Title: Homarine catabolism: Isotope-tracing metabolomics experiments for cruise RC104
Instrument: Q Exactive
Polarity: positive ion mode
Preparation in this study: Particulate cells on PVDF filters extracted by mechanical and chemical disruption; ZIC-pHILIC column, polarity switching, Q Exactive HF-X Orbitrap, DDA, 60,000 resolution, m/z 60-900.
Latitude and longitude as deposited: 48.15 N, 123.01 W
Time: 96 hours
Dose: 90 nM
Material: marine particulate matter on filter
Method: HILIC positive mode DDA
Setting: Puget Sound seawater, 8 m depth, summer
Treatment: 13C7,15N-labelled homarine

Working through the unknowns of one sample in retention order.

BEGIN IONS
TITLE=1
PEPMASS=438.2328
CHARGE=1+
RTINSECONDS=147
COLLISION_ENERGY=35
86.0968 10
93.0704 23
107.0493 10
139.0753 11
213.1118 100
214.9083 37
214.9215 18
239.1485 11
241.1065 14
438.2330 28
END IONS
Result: Low-mass fragments fit 107.0493 C7H7O+, 93.0704 C7H9+, 86.0968 C5H12N+.

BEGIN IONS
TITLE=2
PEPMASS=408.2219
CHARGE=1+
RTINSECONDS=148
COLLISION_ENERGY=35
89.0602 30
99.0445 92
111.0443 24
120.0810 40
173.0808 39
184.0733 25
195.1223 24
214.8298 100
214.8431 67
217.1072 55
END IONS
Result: Low-mass fragments fit 120.0810 C8H10N+, 111.0443 C6H7O2+, 99.0445 C5H7O2+, 89.0602 C4H9O2+. Commonly read as 120.0810 (phenylalanine immonium), 89.0602 (polyethylene glycol unit), though other structures fit.

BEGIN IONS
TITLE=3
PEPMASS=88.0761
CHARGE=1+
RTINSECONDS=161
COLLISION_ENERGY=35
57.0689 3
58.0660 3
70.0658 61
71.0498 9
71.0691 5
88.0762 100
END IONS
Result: Mass differences fit NH3 to 71.0498, H2O to 70.0658. Low-mass fragments fit 71.0498 C4H7O+, 70.0658 C4H8N+. Commonly read as 70.0658 (proline immonium), though other structures fit.

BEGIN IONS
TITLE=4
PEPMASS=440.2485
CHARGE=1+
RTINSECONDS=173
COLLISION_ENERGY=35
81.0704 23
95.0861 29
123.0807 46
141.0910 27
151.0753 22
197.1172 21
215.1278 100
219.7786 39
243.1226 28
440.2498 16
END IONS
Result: Low-mass fragments fit 141.0910 C8H13O2+, 123.0807 C8H11O+, 95.0861 C7H11+, 81.0704 C6H9+.

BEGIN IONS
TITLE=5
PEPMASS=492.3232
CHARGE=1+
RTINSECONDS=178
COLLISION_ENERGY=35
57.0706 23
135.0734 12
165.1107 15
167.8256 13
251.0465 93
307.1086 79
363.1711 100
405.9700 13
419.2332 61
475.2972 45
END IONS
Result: Ion C28H47NO4P+, likely [M+NH4]+ of C28H43O4P; structure open.

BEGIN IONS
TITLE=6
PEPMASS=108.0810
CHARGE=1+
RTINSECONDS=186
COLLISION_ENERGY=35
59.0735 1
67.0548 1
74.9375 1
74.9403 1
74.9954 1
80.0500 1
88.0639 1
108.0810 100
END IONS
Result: Ion formula probably C7H10N+. This scan alone may not settle the call.

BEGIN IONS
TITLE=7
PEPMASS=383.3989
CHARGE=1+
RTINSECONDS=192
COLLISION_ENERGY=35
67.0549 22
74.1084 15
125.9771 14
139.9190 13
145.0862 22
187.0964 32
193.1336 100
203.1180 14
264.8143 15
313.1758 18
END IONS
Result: Low-mass fragments fit 145.0862 C7H13O3+, 67.0549 C5H7+.

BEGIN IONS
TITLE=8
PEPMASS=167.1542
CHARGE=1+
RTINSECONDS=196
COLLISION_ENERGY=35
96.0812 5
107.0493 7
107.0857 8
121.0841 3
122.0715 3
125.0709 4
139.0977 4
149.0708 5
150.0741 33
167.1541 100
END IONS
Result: Ion formula probably C10H19N2+. This scan alone may not settle the call. The spectrum may be mixed.
